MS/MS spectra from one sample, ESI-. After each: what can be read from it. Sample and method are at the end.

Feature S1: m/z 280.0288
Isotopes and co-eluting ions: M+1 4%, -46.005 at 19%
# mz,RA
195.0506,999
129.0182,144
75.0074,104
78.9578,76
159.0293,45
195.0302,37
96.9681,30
Formula candidates: C12H10NO5S- (score 0.62, explains 72%). If C12H10NO5S-: peaks explained: 159.0293 C6H7O5-, 129.0182 C5H5O4-, 75.0074 C2H3O3-. Elutes at 577 s. CE 30.

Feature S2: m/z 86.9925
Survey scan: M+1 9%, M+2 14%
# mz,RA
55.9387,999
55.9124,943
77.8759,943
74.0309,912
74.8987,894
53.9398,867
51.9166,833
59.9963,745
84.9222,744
Reads as inorganic or metal-containing ion. Elutes at 597 s. CE 30.

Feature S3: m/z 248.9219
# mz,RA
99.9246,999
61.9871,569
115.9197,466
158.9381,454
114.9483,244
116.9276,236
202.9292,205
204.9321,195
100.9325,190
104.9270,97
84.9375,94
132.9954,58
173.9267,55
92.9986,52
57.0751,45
Reads as inorganic or metal-containing ion. Elutes at 574 s. CE 30.

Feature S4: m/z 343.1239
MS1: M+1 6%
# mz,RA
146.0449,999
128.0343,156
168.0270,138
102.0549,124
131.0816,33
Formula candidates: C13H19N4O7- (score 0.13, explains 100%). Elutes at 523 s. CE 30.

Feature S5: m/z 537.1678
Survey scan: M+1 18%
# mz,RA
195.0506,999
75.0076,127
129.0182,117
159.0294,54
Formula candidates: C19H29N4O14- (score 0.10, explains 86%). Elutes at 562 s. CE 30.

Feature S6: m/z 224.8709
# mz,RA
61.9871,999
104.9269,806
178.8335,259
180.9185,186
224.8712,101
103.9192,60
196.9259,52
Reads as inorganic or metal-containing ion. The spectrum may be mixed. Elutes at 686 s. CE 30.

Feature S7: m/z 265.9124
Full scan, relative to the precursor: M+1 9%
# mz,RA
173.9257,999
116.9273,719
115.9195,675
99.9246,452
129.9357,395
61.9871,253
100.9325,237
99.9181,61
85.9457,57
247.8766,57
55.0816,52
Reads as inorganic or metal-containing ion. Elutes at 810 s. CE 30.

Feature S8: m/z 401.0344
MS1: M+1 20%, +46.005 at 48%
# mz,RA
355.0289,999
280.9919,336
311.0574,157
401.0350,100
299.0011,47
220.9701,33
Formula candidates: C9H14N4O12P- (score 0.08, explains 96%). Elutes at 591 s. CE 30.

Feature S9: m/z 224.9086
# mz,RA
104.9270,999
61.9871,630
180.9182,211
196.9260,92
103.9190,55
Reads as inorganic or metal-containing ion. Elutes at 606 s. CE 30.

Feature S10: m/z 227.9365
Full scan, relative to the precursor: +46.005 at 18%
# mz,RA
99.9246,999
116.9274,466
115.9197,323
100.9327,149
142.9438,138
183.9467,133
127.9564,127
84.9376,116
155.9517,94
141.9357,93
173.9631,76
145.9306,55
Reads as inorganic or metal-containing ion. Elutes at 492 s. CE 30.

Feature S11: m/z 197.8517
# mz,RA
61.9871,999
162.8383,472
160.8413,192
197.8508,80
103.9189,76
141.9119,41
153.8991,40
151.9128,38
Reads as inorganic or metal-containing ion. Elutes at 780 s. CE 30.

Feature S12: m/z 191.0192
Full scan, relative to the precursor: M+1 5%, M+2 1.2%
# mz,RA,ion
111.0077,999,C5H3O3- (loss of CH4O4)
85.0283,322,C4H5O2-
173.0085,263,C6H5O6- (loss of H2O)
87.0075,220,C3H3O3-
191.0193,218,C6H7O7- precursor
117.0183,162,C4H5O4- (loss of C2H2O3)
129.0183,150,C5H5O4- (loss of CH2O3)
154.9977,150,
102.9476,113,
72.9918,110,C2HO3-
73.0282,79,C3H5O2-
59.0126,57,C2H3O2-
57.0333,38,
146.9376,31,
Likely Citric acid, O=C(O)CC(O)(CC(=O)O)C(=O)O or a close isomer (C6H8O7, [M-H]-). Class: Carboxylic acids and derivatives. Elutes at 587 s. CE 30.
Structure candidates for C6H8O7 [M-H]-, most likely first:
  Citric acid, O=C(O)CC(O)(CC(=O)O)C(=O)O, p=0.45
  something else, p=0.55

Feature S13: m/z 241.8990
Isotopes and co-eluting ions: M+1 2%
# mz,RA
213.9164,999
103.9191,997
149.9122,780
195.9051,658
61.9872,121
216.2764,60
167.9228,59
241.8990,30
Reads as inorganic or metal-containing ion. Elutes at 585 s. CE 30.

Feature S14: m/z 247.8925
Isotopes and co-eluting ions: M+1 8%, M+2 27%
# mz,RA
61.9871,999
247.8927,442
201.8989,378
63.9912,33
Reads as inorganic or metal-containing ion. Elutes at 794 s. CE 30.

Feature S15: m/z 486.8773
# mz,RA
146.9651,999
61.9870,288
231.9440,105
Reads as inorganic or metal-containing ion. Elutes at 780 s. CE 30.

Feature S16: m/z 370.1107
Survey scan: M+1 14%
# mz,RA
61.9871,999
Formula candidates: C11H20N3O11- (score 0.20, explains 57%). Elutes at 535 s. CE 30.

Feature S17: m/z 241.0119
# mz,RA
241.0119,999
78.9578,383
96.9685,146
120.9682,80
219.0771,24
Mass differences fit C6H10O5 to 78.9578. Formula candidates: C6H10O8P- (score 0.79, explains 78%). The first would be C6H11O8P as [M-H]-. If C6H10O8P-: peaks explained: 120.9682 C2H2O4P-, 96.9685 H2O4P-, 78.9578 O3P-. Elutes at 612 s. CE 30.

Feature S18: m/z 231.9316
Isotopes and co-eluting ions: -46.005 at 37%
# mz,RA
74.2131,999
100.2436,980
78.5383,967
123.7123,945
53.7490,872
Reads as inorganic or metal-containing ion. This scan alone may not settle the call. Elutes at 588 s. CE 30.

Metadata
Organism or sample type: Arabidopsis thaliana
Acquired on: Thermo Q Exactive HF hybrid Orbitrap
Method: HILIC amide, negative mode
Material: plant tissue
Project: Arabidopsis Nit1 knockout metabolomics
